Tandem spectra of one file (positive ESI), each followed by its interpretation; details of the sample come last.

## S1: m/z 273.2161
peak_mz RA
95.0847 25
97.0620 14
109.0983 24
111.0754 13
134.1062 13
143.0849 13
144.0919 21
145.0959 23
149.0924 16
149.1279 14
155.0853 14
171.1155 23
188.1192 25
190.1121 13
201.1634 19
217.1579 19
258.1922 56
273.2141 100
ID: Fragments with one fitting formula: 149.1279 C6H17N2O2+, 95.0847 C7H11+. Observed at 8.0 min.

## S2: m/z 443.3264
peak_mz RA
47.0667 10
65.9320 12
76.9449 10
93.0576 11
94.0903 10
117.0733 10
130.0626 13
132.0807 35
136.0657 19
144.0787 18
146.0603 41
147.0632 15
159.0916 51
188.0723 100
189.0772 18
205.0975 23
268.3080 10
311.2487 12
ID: Composition C27H43N2O3+; not identified further. Likely class: Carboxylic acids and derivatives. Confidence 0.99. Observed at 8.1 min.
Assigned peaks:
  311.2487 C21H31N2+
  205.0975 C11H13N2O2+
  159.0916 C10H11N2+
  146.0603 C9H8NO+
  132.0807 C9H10N+
  93.0576 C6H7N+•

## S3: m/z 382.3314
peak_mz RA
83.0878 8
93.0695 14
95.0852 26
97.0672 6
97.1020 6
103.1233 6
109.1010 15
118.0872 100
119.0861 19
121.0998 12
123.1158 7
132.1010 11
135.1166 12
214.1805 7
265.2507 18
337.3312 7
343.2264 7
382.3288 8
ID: Ion C23H44NO3+, likely [M+H]+ of C23H43NO3; structure open. Likely class: Carboxylic acids and derivatives. Confidence 0.92. Observed at 8.3 min.
Assigned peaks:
  382.3288 precursor
  265.2507 C18H33O+
  214.1805 C12H24NO2+
  135.1166 C10H15+
  132.1010 C6H14NO2+
  123.1158 C9H15+
  119.0861 C9H11+
  109.1010 C8H13+
  95.0852 C7H11+
  93.0695 C7H9+

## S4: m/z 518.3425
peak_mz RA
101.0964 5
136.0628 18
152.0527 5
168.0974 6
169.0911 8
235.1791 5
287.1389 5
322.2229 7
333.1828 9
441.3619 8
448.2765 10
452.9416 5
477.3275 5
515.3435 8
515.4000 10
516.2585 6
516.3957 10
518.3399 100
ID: Fragments with one fitting formula: 101.0964 C6H13O+. Observed at 8.3 min.

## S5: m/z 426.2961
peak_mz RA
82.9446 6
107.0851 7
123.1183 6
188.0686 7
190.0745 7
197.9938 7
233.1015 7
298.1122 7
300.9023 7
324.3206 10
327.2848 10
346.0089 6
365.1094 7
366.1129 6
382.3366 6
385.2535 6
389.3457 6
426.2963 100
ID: Best ion formula, uncertain: C25H41NNaO3+. Another ion of the same compound would help confirm this. Observed at 8.3 min.

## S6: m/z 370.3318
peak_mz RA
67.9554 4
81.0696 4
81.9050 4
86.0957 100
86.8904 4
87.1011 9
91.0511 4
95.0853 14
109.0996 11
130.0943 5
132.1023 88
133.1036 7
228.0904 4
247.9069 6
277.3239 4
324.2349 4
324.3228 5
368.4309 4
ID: Best ion formula, uncertain: C22H44NO3+. This spectrum alone may not be enough to confirm it. Confidence 0.54. Observed at 8.3 min.
Assigned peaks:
  132.1023 C6H14NO2+
  95.0853 C7H11+
  86.0957 C5H12N+
  81.0696 C6H9+

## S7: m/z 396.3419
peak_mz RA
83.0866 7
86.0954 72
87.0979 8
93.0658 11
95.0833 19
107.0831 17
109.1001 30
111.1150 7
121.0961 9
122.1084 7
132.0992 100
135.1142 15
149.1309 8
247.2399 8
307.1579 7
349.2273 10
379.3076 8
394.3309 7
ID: Fragments with one fitting formula: 121.0961 C4H13N2O2+, 86.0954 C5H12N+. Often a marker: 86.0954 (leucine or isoleucine immonium); isomers are possible. Observed at 8.5 min.

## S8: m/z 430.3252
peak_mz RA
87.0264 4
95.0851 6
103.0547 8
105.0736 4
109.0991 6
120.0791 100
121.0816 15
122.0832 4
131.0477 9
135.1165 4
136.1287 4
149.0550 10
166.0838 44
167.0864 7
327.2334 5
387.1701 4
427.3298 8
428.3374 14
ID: Fragments with one fitting formula: 103.0547 C8H7+, 95.0851 C7H11+. Observed at 8.5 min.

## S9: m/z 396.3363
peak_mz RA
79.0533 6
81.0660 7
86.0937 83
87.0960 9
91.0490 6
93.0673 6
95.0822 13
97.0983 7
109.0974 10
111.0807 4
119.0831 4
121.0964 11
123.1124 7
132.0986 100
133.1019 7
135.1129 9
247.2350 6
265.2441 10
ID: Fragments with one fitting formula: 121.0964 C4H13N2O2+, 79.0533 C6H7+. Observed at 8.5 min.

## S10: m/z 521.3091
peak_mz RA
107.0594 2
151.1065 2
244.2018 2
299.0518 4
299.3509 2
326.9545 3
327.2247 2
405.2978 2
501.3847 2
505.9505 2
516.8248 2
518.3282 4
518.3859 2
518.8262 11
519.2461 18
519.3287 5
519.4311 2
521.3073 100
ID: Fragments with one fitting formula: 151.1065 C5H15N2O3+, 107.0594 C6H7N2+. Observed at 8.5 min.

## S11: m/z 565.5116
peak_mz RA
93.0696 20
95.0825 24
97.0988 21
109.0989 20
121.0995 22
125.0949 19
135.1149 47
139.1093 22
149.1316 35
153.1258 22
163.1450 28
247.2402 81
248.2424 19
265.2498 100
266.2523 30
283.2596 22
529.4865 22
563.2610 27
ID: Fragments with one fitting formula: 149.1316 C11H17+, 93.0696 C7H9+. Observed at 8.5 min.

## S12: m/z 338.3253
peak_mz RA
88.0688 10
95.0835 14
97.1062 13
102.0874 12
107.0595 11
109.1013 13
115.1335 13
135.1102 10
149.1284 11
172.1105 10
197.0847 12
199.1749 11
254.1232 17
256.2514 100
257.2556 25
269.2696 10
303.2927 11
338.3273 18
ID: Fragments with one fitting formula: 109.1013 C8H13+, 107.0595 C6H7N2+. Observed at 9.1 min.

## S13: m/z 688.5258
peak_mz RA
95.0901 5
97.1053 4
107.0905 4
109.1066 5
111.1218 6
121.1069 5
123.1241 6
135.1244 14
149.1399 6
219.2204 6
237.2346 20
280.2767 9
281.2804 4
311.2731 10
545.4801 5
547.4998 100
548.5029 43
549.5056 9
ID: Best ion formula, uncertain: C38H75NO7P+. Observed at 9.4 min.
Assigned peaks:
  311.2731 C23H35+

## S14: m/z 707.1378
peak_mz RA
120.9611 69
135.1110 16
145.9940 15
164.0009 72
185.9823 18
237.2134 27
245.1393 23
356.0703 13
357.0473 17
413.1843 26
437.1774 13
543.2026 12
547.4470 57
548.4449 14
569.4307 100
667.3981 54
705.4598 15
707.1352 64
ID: Not annotated. Observed at 9.5 min.

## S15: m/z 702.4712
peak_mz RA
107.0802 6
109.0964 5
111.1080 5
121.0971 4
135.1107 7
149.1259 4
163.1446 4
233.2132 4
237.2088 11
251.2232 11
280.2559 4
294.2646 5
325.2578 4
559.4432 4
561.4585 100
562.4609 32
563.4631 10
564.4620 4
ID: Composition C37H69NO9P+; not identified further. Observed at 9.7 min.

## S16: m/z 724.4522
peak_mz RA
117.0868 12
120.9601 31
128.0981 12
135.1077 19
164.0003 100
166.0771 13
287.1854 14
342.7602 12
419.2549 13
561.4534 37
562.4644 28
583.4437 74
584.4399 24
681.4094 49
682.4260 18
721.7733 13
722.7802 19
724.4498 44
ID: Composition C37H68NNaO9P+; not identified further. Another ion of the same compound would help confirm this. Observed at 9.7 min.

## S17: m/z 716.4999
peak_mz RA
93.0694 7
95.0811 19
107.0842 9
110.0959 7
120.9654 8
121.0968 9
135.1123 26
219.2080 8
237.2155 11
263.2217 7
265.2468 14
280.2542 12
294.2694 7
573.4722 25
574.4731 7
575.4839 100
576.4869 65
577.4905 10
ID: Fragments with one fitting formula: 135.1123 C5H15N2O2+, 121.0968 C4H13N2O2+, 110.0959 C7H12N+, 93.0694 C7H9+. Observed at 10.0 min.

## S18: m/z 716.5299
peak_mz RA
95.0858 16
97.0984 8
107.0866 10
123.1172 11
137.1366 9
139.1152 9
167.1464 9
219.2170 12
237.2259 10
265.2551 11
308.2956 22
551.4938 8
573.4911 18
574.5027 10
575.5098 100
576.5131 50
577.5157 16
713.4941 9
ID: Neutral losses: C2H8NO4P to 575.5098. Fragments with one fitting formula: 123.1172 C9H15+, 95.0858 C7H11+. Observed at 10.0 min.

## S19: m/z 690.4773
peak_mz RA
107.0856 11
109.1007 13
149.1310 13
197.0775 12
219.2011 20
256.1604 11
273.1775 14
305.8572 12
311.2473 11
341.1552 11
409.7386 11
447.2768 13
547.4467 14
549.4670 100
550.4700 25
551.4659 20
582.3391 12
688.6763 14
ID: Fragments with one fitting formula: 109.1007 C8H13+, 107.0856 C8H11+. Observed at 10.4 min.

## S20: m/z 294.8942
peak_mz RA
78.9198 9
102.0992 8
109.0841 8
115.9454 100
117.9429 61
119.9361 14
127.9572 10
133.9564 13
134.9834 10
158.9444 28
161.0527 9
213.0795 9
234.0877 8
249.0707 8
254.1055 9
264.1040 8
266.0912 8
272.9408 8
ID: Reads as inorganic or metal-containing ion. Confidence 0.65. Observed at 13.0 min.

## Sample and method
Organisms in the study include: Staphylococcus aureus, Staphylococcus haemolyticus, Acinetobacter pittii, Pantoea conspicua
MS platform: maXis
Preparation in this study: 50% MeOH extraction of bacterial isolates; C18 reversed-phase UHPLC, Bruker maXis Impact QTOF, positive mode LC-MS/MS, 5 uL injection.
Material: bacterial isolate extract
Extract: 50% methanol
Method: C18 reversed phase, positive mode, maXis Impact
Project: Metabolome vs Metagenome Project
Tags: Bacteria, ISS
MassIVE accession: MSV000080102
